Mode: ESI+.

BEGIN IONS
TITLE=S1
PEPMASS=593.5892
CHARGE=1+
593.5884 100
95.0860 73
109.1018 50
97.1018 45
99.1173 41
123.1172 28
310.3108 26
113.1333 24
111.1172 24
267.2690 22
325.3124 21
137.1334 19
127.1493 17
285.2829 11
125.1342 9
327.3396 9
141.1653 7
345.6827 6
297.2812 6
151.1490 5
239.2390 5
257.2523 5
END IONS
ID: Best ion formula, uncertain: C39H77O3+. This scan alone may not settle the call. Estimated probability 0.69. Retention time: 1796 s.
Fragment ions: 95.0860 = C7H11+; 97.1018 = C7H13+; 99.1173 = C7H15+; 109.1018 = C8H13+; 111.1172 = C8H15+; 113.1333 = C8H17+; 123.1172 = C9H15+; 127.1493 = C9H19+; 137.1334 = C10H17+; 141.1653 = C10H21+; 151.1490 = C11H19+; 239.2390 = C16H31O+; 267.2690 = C18H35O+; 297.2812 = C19H37O2+; 325.3124 = C21H41O2+; 593.5884 = C39H77O3+ (precursor)

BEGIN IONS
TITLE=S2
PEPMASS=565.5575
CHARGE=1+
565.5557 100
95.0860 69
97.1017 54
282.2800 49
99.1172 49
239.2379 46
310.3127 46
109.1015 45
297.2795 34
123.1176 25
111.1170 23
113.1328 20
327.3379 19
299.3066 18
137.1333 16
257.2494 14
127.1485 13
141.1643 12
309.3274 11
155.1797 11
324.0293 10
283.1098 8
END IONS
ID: Low-mass fragments fit 155.1797 C11H23+, 141.1643 C10H21+, 137.1333 C10H17+, 127.1485 C9H19+, 123.1176 C9H15+, 113.1328 C8H17+, 111.1170 C8H15+, 109.1015 C8H13+, 99.1172 C7H15+, 97.1017 C7H13+, 95.0860 C7H11+. Retention time: 1798 s.

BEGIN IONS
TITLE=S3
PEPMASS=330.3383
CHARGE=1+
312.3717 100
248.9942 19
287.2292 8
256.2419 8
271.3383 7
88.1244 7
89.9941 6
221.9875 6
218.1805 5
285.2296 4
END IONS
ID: Best ion formula, uncertain: C20H44NO2+. Much of the strong signal is not assigned to this ion. Retention time: 1800 s.

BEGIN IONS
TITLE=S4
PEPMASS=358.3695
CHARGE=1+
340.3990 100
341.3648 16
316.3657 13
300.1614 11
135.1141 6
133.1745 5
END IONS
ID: The ion is C22H48NO2+. This scan alone may not settle the call. Retention time: 1800 s.

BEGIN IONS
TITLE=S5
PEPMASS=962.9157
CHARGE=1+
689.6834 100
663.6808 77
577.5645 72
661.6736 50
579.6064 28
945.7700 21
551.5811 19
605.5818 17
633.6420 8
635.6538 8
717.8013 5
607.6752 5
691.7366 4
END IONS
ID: The ion is C61H120NO6+. This scan alone may not settle the call. Retention time: 1801 s.

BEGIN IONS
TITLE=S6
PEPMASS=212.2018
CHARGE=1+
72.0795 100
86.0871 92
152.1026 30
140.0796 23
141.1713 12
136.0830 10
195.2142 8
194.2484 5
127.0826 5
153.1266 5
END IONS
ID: Best ion formula, uncertain: C13H26NO+. Much of the strong signal is not assigned to this ion. Retention time: 1803 s.

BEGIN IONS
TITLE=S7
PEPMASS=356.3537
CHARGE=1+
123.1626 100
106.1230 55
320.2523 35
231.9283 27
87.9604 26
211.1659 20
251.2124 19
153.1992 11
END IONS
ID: Best ion formula, uncertain: C22H46NO2+. Retention time: 1805 s.

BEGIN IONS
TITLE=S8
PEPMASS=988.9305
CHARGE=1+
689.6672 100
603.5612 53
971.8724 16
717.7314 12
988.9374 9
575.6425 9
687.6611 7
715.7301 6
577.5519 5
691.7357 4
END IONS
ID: The ion is C63H122NO6+. This scan alone may not settle the call. Retention time: 1805 s.

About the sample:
Sample origin: Homo sapiens
Mass spectrometer: LTQ Orbitrap Velos
Run details: time: 48 h; treatment: viral protein N plasmid; material: cells; strain: HEK293T
Project: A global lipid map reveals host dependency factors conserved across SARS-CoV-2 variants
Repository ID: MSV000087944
